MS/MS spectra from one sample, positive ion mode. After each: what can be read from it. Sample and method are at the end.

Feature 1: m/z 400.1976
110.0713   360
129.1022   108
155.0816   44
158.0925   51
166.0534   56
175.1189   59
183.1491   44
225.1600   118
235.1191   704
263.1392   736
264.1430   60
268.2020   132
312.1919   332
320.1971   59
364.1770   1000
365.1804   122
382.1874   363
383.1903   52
Tentatively NC(Cc1cnc[nH]1)C(=O)N1CCCC1C(=O)NC(Cc1ccccc1)C(=O)O or a related isomer (C20H25N5O4, [M+H]+). (p = 0.61). RT = 1.1 min.
Peak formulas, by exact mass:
110.0713: C5H8N3+
155.0816: C7H11N2O2+
158.0925: C6H12N3O2+
175.1189: C6H15N4O2+
183.1491: C10H19N2O+
225.1600: C12H21N2O2+
235.1191: C11H15N4O2+
263.1392: C14H19N2O3+
364.1770: C20H22N5O2+ loss of 2 H2O
382.1874: C20H24N5O3+ loss of H2O
Ranked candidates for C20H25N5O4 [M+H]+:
0.61 NC(Cc1cnc[nH]1)C(=O)N1CCCC1C(=O)NC(Cc1ccccc1)C(=O)O
0.39 other

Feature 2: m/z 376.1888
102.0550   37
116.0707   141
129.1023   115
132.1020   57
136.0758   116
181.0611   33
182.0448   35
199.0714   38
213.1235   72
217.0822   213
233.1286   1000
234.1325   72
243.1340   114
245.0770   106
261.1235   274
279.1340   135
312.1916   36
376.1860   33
Tentatively Pro-Tyr-Pro, O=C(NC(Cc1ccc(O)cc1)C(=O)N1CCCC1C(=O)O)C1CCCN1 or a related isomer (C19H25N3O5, [M+H]+). (p = 0.69). RT = 1.2 min.
Peak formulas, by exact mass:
116.0707: C5H10NO2+
132.1020: C6H14NO2+
136.0758: C8H10NO+
213.1235: C10H17N2O3+
217.0822: C8H13N2O5+
233.1286: C13H17N2O2+
243.1340: C11H19N2O4+
261.1235: C14H17N2O3+
279.1340: C14H19N2O4+ loss of C5H7NO
376.1860: C19H26N3O5+ precursor
Ranked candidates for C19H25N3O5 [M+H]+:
0.69 Pro-Tyr-Pro, O=C(NC(Cc1ccc(O)cc1)C(=O)N1CCCC1C(=O)O)C1CCCN1
0.31 other

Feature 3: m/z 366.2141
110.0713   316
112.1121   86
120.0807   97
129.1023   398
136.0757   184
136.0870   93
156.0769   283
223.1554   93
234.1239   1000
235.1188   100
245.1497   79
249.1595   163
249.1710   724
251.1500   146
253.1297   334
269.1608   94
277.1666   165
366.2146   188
C17H28N5O4+; most likely C17H27N5O4 as [M+H]+. No structure assigned. A better scan would help confirm this. (p = 0.78). RT = 1.2 min.
Peak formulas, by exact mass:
110.0713: C5H8N3+
112.1121: C7H14N+
136.0757: C8H10NO+
136.0870: C7H10N3+
156.0769: C6H10N3O2+
223.1554: C11H19N4O+
234.1239: C12H16N3O2+
235.1188: C11H15N4O2+
245.1497: C11H21N2O4+
249.1595: C14H21N2O2+
249.1710: C13H21N4O+
251.1500: C12H19N4O2+
253.1297: C11H17N4O3+
269.1608: C12H21N4O3+ loss of C5H7NO
277.1666: C14H21N4O2+ loss of C3H7NO2
366.2146: C17H28N5O4+ precursor

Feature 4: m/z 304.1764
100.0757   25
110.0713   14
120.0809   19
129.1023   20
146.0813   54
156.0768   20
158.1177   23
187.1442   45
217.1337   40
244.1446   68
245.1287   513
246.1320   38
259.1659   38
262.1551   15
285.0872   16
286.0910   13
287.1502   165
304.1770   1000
Tentatively N=C(N)NCCCC1NC(=O)C(Cc2ccccc2)NC1=O or a related isomer (C15H21N5O2, [M+H]+). (p = 0.65). RT = 1.3 min.
Peak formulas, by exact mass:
100.0757: C5H10NO+
158.1177: C8H16NO2+
187.1442: C9H19N2O2+
217.1337: C13H17N2O+ loss of C2H5N3O
244.1446: C14H18N3O+ loss of CH4N2O
245.1287: C14H17N2O2+ loss of CH5N3
287.1502: C15H19N4O2+ loss of NH3
304.1770: C15H22N5O2+ precursor
Ranked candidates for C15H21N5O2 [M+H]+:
0.65 N=C(N)NCCCC1NC(=O)C(Cc2ccccc2)NC1=O
0.35 other

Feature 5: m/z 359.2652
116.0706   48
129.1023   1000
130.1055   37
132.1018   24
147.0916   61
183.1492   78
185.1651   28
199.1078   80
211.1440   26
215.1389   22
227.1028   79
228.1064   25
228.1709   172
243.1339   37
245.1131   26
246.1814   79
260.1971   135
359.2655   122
Tentatively Ile-Lys-Val, CCC(C)C(N)C(=O)NC(CCCCN)C(=O)NC(C(=O)O)C(C)C or a related isomer (C17H34N4O4, [M+H]+). Likely class: Polypeptides. (p = 0.51). RT = 1.3 min.
Peak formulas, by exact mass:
116.0706: C5H10NO2+
147.0916: C9H11N2+
183.1492: C10H19N2O+
199.1078: C9H15N2O3+
228.1709: C11H22N3O2+
246.1814: C11H24N3O3+
260.1971: C12H26N3O3+ loss of C5H9NO
359.2655: C17H35N4O4+ precursor

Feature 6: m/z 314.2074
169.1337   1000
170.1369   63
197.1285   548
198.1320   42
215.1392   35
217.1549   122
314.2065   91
Likely Pro-Val-Val, CC(C)C(NC(=O)C(NC(=O)C1CCCN1)C(C)C)C(=O)O or a close isomer (C15H27N3O4, [M+H]+). Likely class: Polypeptides. (p = 0.79). RT = 1.3 min.
Peak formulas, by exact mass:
169.1337: C9H17N2O+
197.1285: C10H17N2O2+
217.1549: C10H21N2O3+ loss of C5H7NO
314.2065: C15H28N3O4+ precursor
Ranked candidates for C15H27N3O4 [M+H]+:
0.79 Pro-Val-Val, CC(C)C(NC(=O)C(NC(=O)C1CCCN1)C(C)C)C(=O)O
0.21 other

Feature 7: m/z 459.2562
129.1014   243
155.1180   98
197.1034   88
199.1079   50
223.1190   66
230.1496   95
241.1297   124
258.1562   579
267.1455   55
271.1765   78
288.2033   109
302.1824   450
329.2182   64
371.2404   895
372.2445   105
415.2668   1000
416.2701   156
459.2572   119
Mass differences fit CO2 to 415.2668. Low-mass fragments fit 155.1180 C8H15N2O+. Candidate ion formulas, none certain: C19H35N6O7+ 0.20. RT = 1.3 min

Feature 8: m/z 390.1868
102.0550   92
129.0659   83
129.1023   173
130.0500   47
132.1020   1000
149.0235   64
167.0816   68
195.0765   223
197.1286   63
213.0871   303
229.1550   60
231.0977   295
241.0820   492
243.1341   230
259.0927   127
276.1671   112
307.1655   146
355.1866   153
Tentatively Glu-Ile-Glu, CCC(C)C(NC(=O)C(N)CCC(=O)O)C(=O)NC(CCC(=O)O)C(=O)O or a related isomer (C16H27N3O8, [M+H]+). (p = 0.51). RT = 1.3 min.
Peak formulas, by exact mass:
102.0550: C4H8NO2+
129.0659: C5H9N2O2+
130.0500: C5H8NO3+
132.1020: C6H14NO2+
149.0235: C8H5O3+
167.0816: C8H11N2O2+
195.0765: C9H11N2O3+
197.1286: C10H17N2O2+
213.0871: C9H13N2O4+
229.1550: C11H21N2O3+
231.0977: C9H15N2O5+
241.0820: C10H13N2O5+
243.1341: C11H19N2O4+
259.0927: C10H15N2O6+

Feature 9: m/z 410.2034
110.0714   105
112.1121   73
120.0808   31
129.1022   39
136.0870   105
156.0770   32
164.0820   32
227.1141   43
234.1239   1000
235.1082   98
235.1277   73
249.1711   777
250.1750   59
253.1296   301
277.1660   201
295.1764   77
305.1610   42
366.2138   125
Mass differences fit CO2 to 366.2138. Low-mass fragments fit 136.0870 C7H10N3+, 112.1121 C7H14N+, 110.0714 C5H8N3+. Candidate ion formulas, none certain: C18H28N5O6+ 0.32. RT = 1.3 min

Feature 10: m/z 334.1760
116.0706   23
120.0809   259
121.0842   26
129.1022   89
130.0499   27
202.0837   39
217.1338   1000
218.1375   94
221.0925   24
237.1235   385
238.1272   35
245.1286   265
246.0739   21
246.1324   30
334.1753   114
Tentatively Pro-Phe-Ala, CC(NC(=O)C(Cc1ccccc1)NC(=O)C1CCCN1)C(=O)O or a related isomer (C17H23N3O4, [M+H]+). (p = 0.52). RT = 1.4 min.
Peak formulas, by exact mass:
217.1338: C13H17N2O+
237.1235: C12H17N2O3+ loss of C5H7NO
245.1286: C14H17N2O2+ loss of C3H7NO2
334.1753: C17H24N3O4+ precursor
Ranked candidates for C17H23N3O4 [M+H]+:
0.35 Pro-Phe-Ala, CC(NC(=O)C(Cc1ccccc1)NC(=O)C1CCCN1)C(=O)O
0.65 other

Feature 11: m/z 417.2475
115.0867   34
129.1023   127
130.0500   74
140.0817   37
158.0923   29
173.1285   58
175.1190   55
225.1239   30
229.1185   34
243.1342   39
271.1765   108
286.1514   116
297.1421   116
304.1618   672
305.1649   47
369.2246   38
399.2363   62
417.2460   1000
Tentative composition C17H33N6O6+. (p = 0.76). RT = 1.4 min.
Peak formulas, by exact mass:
115.0867: C5H11N2O+
130.0500: C5H8NO3+
140.0817: C6H10N3O+
158.0923: C6H12N3O2+
173.1285: C8H17N2O2+
175.1190: C6H15N4O2+
225.1239: C11H17N2O3+
229.1185: C10H17N2O4+
243.1342: C11H19N2O4+
271.1765: C12H23N4O3+
286.1514: C11H20N5O4+
304.1618: C11H22N5O5+
369.2246: C16H29N6O4+ loss of CH4O2
399.2363: C17H31N6O5+ loss of H2O
417.2460: C17H33N6O6+ precursor

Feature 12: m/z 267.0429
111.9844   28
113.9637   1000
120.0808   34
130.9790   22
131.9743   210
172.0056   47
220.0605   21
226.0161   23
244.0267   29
Probably not a sample metabolite as such: iron adduct ion, FeC10H15N2O3+. A better scan would help confirm this. (p = 0.73). RT = 1.4 min

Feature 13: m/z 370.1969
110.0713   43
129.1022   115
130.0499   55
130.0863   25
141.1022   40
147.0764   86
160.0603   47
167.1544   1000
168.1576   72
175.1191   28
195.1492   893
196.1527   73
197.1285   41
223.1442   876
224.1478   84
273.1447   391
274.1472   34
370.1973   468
C17H28N3O6+; most likely C17H27N3O6 as [M+H]+. No structure assigned. (p = 0.89). RT = 1.4 min.
Peak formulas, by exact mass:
110.0713: C5H8N3+
130.0499: C5H8NO3+
141.1022: C7H13N2O+
147.0764: C5H11N2O3+
160.0603: C6H10NO4+
167.1544: C10H19N2+
195.1492: C11H19N2O+
197.1285: C10H17N2O2+
223.1442: C12H19N2O2+
273.1447: C12H21N2O5+ loss of C5H7NO
370.1973: C17H28N3O6+ precursor

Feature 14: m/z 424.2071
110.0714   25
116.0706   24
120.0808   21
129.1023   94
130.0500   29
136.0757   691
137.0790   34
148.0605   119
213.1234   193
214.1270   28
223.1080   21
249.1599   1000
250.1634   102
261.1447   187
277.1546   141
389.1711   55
Tentatively Leu-Tyr-Glu, CC(C)CC(N)C(=O)NC(Cc1ccc(O)cc1)C(=O)NC(CCC(=O)O)C(=O)O or a related isomer (C20H29N3O7, [M+H]+). (p = 0.52). RT = 1.4 min.
Peak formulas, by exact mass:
136.0757: C8H10NO+
148.0605: C5H10NO4+
213.1234: C10H17N2O3+
249.1599: C14H21N2O2+
261.1447: C11H21N2O5+
277.1546: C15H21N2O3+
389.1711: C20H25N2O6+ loss of H2O + NH3
Ranked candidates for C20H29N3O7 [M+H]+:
0.10 Tyr-Leu-Glu, CC(C)CC(NC(=O)C(N)Cc1ccc(O)cc1)C(=O)NC(CCC(=O)O)C(=O)O
0.04 Leu-Tyr-Glu, CC(C)CC(N)C(=O)NC(Cc1ccc(O)cc1)C(=O)NC(CCC(=O)O)C(=O)O
0.86 other

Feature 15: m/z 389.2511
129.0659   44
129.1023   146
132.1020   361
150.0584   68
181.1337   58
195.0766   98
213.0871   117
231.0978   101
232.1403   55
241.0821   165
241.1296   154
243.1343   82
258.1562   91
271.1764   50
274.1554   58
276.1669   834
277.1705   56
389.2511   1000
C16H33N6O5+; most likely C16H32N6O5 as [M+H]+. No structure assigned. (p = 0.75). RT = 1.4 min.
Peak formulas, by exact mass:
129.0659: C5H9N2O2+
132.1020: C6H14NO2+
181.1337: C10H17N2O+
195.0766: C9H11N2O3+
213.0871: C9H13N2O4+
231.0978: C9H15N2O5+
232.1403: C8H18N5O3+
241.1296: C10H17N4O3+
243.1343: C11H19N2O4+
258.1562: C10H20N5O3+
271.1764: C12H23N4O3+
274.1554: C15H20N3O2+
276.1669: C10H22N5O4+
389.2511: C16H33N6O5+ precursor

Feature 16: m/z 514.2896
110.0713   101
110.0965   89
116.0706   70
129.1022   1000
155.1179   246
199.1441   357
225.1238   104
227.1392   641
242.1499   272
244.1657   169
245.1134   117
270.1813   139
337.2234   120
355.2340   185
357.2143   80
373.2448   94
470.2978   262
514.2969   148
Tentative composition C23H40N5O8+. A better scan would help confirm this. (p = 0.73). RT = 1.5 min.
Peak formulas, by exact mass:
110.0713: C5H8N3+
110.0965: C7H12N+
116.0706: C5H10NO2+
155.1179: C8H15N2O+
199.1441: C10H19N2O2+
225.1238: C11H17N2O3+
227.1392: C11H19N2O3+
242.1499: C11H20N3O3+
244.1657: C11H22N3O3+
245.1134: C10H17N2O5+
270.1813: C13H24N3O3+
357.2143: C16H29N4O5+
373.2448: C17H33N4O5+
470.2978: C22H40N5O6+ loss of CO2

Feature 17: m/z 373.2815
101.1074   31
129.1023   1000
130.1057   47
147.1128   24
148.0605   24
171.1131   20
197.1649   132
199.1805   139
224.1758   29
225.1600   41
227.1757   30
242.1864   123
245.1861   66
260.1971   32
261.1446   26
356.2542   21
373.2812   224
Tentatively Leu-Lys-Leu, CC(C)CC(N)C(=O)NC(CCCCN)C(=O)NC(CC(C)C)C(=O)O or a related isomer (C18H36N4O4, [M+H]+). (p = 0.52). RT = 1.5 min.
Peak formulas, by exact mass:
197.1649: C11H21N2O+
199.1805: C11H23N2O+
225.1600: C12H21N2O2+
242.1864: C12H24N3O2+
245.1861: C12H25N2O3+
373.2812: C18H37N4O4+ precursor

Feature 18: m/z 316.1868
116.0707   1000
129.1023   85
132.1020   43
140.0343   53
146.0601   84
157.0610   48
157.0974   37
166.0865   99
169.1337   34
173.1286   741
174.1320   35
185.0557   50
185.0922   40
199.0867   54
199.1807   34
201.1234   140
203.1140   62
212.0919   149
Tentatively Leu-Ser-Pro, CC(C)CC(N)C(=O)NC(CO)C(=O)N1CCCC1C(=O)O or a related isomer (C14H25N3O5, [M+H]+). Likely class: Carboxylic acids and derivatives. (p = 0.51). RT = 1.5 min.
Peak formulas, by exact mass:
116.0707: C5H10NO2+
132.1020: C6H14NO2+
140.0343: C6H6NO3+
146.0601: C9H8NO+
157.0610: C6H9N2O3+
166.0865: C9H12NO2+
173.1286: C8H17N2O2+
185.0557: C7H9N2O4+
199.0867: C12H11N2O+
201.1234: C9H17N2O3+
212.0919: C10H14NO4+

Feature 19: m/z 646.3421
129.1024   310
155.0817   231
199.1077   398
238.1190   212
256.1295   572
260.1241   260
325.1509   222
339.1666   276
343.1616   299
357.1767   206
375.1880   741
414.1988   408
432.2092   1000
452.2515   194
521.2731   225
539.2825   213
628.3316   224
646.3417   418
C27H48N7O11+; most likely C27H47N7O11 as [M+H]+. No structure assigned. (p = 0.73). RT = 1.6 min.
Peak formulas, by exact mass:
155.0817: C7H11N2O2+
199.1077: C9H15N2O3+
238.1190: C11H16N3O3+
256.1295: C11H18N3O4+
260.1241: C10H18N3O5+
343.1616: C14H23N4O6+
375.1880: C15H27N4O7+
432.2092: C17H30N5O8+
452.2515: C21H34N5O6+
539.2825: C24H39N6O8+
628.3316: C27H46N7O10+ loss of H2O
646.3417: C27H48N7O11+ precursor

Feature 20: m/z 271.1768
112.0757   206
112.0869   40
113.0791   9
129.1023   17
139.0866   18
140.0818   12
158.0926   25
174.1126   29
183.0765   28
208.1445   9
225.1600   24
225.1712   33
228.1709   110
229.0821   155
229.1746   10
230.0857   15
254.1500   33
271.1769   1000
Tentative composition C12H23N4O3+. (p = 0.59). RT = 1.6 min.
Peak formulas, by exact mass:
112.0757: C6H10NO+
112.0869: C5H10N3+
139.0866: C7H11N2O+
140.0818: C6H10N3O+
158.0926: C6H12N3O2+
174.1126: C8H16NO3+ loss of C4H7N3
183.0765: C8H11N2O3+ loss of C4H12N2
208.1445: C11H18N3O+ loss of CH5NO2
225.1712: C11H21N4O+ loss of CH2O2
228.1709: C11H22N3O2+ loss of HNCO
254.1500: C12H20N3O3+ loss of NH3
271.1769: C12H23N4O3+ precursor

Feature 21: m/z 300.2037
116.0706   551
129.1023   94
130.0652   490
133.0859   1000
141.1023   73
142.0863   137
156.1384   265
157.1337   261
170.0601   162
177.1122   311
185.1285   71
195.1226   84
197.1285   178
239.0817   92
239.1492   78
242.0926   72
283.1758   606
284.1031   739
Low-mass fragments fit 157.1337 C8H17N2O+, 156.1384 C9H18NO+, 141.1023 C7H13N2O+. RT = 1.6 min

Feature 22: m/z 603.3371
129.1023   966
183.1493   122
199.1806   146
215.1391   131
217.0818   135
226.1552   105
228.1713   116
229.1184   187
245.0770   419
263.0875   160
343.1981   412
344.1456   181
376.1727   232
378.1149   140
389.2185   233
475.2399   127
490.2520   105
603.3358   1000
C26H47N6O10+; most likely C26H46N6O10 as [M+H]+. No structure assigned. (p = 0.89). RT = 1.6 min.
Peak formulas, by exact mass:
183.1493: C10H19N2O+
199.1806: C11H23N2O+
215.1391: C10H19N2O3+
217.0818: C8H13N2O5+
226.1552: C11H20N3O2+
228.1713: C11H22N3O2+
229.1184: C10H17N2O4+
245.0770: C9H13N2O6+
263.0875: C9H15N2O7+
343.1981: C15H27N4O5+
344.1456: C14H22N3O7+
376.1727: C15H26N3O8+
378.1149: C13H20N3O10+
389.2185: C19H33O8+
475.2399: C20H35N4O9+
490.2520: C20H36N5O9+
603.3358: C26H47N6O10+ precursor

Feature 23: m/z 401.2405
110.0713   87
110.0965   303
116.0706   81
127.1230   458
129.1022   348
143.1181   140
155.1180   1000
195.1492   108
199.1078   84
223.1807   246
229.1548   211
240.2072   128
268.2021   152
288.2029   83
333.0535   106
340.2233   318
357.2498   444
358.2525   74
Mass differences fit CO2 to 357.2498. Low-mass fragments fit 155.1180 C8H15N2O+, 143.1181 C7H15N2O+, 127.1230 C7H15N2+, 116.0706 C5H10NO2+, 110.0965 C7H12N+, 110.0713 C5H8N3+. RT = 1.7 min

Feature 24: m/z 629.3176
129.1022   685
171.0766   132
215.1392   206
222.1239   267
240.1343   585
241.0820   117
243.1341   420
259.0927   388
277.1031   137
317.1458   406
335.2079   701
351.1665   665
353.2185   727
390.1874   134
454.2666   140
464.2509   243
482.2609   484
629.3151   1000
C27H45N6O11+; most likely C27H44N6O11 as [M+H]+. No structure assigned. (p = 0.83). RT = 1.7 min.
Peak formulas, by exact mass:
171.0766: C7H11N2O3+
215.1392: C10H19N2O3+
222.1239: C11H16N3O2+
240.1343: C11H18N3O3+
241.0820: C10H13N2O5+
243.1341: C11H19N2O4+
259.0927: C10H15N2O6+
277.1031: C10H17N2O7+
390.1874: C16H28N3O8+
629.3151: C27H45N6O11+ precursor

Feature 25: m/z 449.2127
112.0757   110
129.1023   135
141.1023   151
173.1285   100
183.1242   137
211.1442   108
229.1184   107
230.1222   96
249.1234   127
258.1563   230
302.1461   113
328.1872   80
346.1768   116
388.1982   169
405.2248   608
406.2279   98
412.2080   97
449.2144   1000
Tentative composition C20H29N6O6+. A better scan would help confirm this. (p = 0.72). RT = 1.7 min.
Peak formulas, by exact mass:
112.0757: C6H10NO+
141.1023: C7H13N2O+
173.1285: C8H17N2O2+
183.1242: C8H15N4O+
211.1442: C11H19N2O2+
229.1184: C10H17N2O4+
249.1234: C13H17N2O3+
258.1563: C10H20N5O3+
302.1461: C11H20N5O5+
328.1872: C15H26N3O5+
346.1768: C18H24N3O4+
388.1982: C19H26N5O4+ loss of CH3NO2
405.2248: C19H29N6O4+ loss of CO2
449.2144: C20H29N6O6+ precursor

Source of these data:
Organism or sample type: Variovorax sp. GV004
MS platform: Q Exactive
This injection: method: C18 reverse phase, positive mode, Q Exactive; extract: methanol-water (1:1); strain: Variovorax sp. GV004; material: culture supernatant; medium: R2A
Data set: Populus trees 153 microbial isolates
Tags: Populus tree, Plant-microbiome
